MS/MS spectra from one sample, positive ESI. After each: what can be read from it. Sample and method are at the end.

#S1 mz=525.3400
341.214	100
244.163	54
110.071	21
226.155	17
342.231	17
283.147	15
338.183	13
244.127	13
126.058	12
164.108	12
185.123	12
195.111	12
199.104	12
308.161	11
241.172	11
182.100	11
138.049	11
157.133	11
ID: Low-mass fragments fit 164.108 C10H14NO+. It comes off at 1.2 min.

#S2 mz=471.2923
244.128	100	C10H18N3O4+
147.075	41	C5H11N2O3+
129.101	32	C6H13N2O+
130.049	25	C5H8NO3+
239.145	16	C6H19N6O4+
86.094	15
215.135	15
132.102	15	C6H14NO2+
261.145	12
245.128	12
227.101	11	C10H15N2O4+
127.087	9	C6H11N2O+
210.155	9	C6H20N5O3+
222.129	9
471.291	9	C21H39N6O6+ (precursor)
195.077	9	C9H11N2O3+
226.154	9	C11H20N3O2+
136.074	8
ID: Ion C21H39N6O6+, likely [M+H]+ of C21H38N6O6; structure open. This scan alone may not settle the call. It comes off at 0.5 min.
Ranked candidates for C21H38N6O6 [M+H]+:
- 16% CC(C)C(NC(=O)C(N)CCCCN)C(=O)N1CCCC1C(=O)NC(CCC(N)=O)C(=O)O (in silico)
- 84% other

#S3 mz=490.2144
203.102	100	C8H15N2O4+
217.080	49
189.087	29	C7H13N2O4+
171.073	23
169.097	21	C8H13N2O2+
153.068	16
187.104	14
204.108	13
235.115	13
129.069	13	C10H9+
272.156	12	C7H22N5O6+
248.085	11	C8H14N3O6+
217.117	11	C9H17N2O4+
249.106	10
130.050	10	C5H8NO3+
147.074	10
199.069	10
230.116	10
ID: Tentative composition C19H32N5O10+. It comes off at 0.6 min.
Ranked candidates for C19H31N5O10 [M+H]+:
- 11% CC(NC(=O)C1CC(O)CN1C(=O)C(C)NC(=O)C(CO)NC(=O)CCC(N)C(=O)O)C(=O)O (in silico)
- 89% other

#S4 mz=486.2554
245.112	100	C10H17N2O5+
129.103	19	C6H13N2O+
116.070	19	C5H10NO2+
86.094	19
242.147	18	C11H20N3O3+
279.134	17	C14H19N2O4+
136.077	16
131.119	14
208.097	14	C11H14NO3+
247.124	14	C17H15N2+
246.114	13
154.073	12
148.058	12
369.174	11	C16H25N4O6+ (loss of C5H11NO2)
147.039	10	C4H7N2O4+
350.174	10
208.027	10
137.086	10
ID: Tentative composition C21H36N5O8+. It comes off at 2.4 min.

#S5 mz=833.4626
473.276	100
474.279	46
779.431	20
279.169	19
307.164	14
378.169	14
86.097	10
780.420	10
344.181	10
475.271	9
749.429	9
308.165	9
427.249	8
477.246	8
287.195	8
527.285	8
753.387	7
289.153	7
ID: Neutral losses: 3 H2O to 779.431. Low-mass fragments fit 86.097 C5H12N+. It comes off at 4.2 min.

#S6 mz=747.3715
233.128	100	C13H17N2O2+
376.186	57	C19H26N3O5+
261.123	48	C14H17N2O3+
234.129	24
360.195	23
372.195	21
229.151	17
377.190	16
470.244	15	C29H32N3O3+
469.245	14
441.243	13
473.279	13
116.070	13	C5H10NO2+
361.194	11
244.134	11	C15H18NO2+
604.319	11
344.202	9
197.132	9	C15H17+
ID: Ion C39H51N6O9+, likely [M+H]+ of C39H50N6O9; structure open. This scan alone may not settle the call. It comes off at 4.5 min.

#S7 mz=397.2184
110.071	100	C5H8N3+
223.155	72
178.133	67	C10H16N3+
156.076	26	C6H10N3O2+
269.107	19
130.051	15	C5H8NO3+
95.060	14	C5H7N2+
166.061	13	C7H8N3O2+
221.102	12	C10H13N4O2+ (loss of C7H16N2O3)
147.077	12	C5H11N2O3+
224.155	12
267.094	11
270.108	11	C11H16N3O5+ (loss of C6H13N3)
136.072	10	C3H10N3O3+
155.046	10	C6H7N2O3+
260.162	10
251.148	9	C12H19N4O2+ (loss of C5H10N2O3)
269.154	8	C7H21N6O5+ (loss of C10H8)
ID: Tentatively CC(C)CC(NC(=O)C(N)Cc1cnc[nH]1)C(=O)NC(CCC(N)=O)C(=O)O or a related isomer (C17H28N6O5, [M+H]+). This scan alone may not settle the call. It comes off at 0.5 min.
Ranked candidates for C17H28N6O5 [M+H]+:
- 9% CC(C)CC(NC(=O)C(N)Cc1cnc[nH]1)C(=O)NC(CCC(N)=O)C(=O)O
- 3% CCC(C)C(NC(=O)C(N)Cc1cnc[nH]1)C(=O)NC(CCC(N)=O)C(=O)O
- 88% other

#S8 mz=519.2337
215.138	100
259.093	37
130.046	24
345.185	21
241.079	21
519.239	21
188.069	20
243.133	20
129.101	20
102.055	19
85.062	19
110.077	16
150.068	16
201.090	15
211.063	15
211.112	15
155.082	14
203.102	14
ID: Low-mass fragments fit 102.055 C4H8NO2+. It comes off at 2.5 min.

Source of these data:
Organism: Pseudomonas aeruginosa
Instrument: maXis
Preparation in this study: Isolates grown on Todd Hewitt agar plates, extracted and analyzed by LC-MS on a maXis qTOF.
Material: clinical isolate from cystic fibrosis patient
Medium: Todd Hewitt agar
Project: CF Strains Todd Hewitt Agar
Accession: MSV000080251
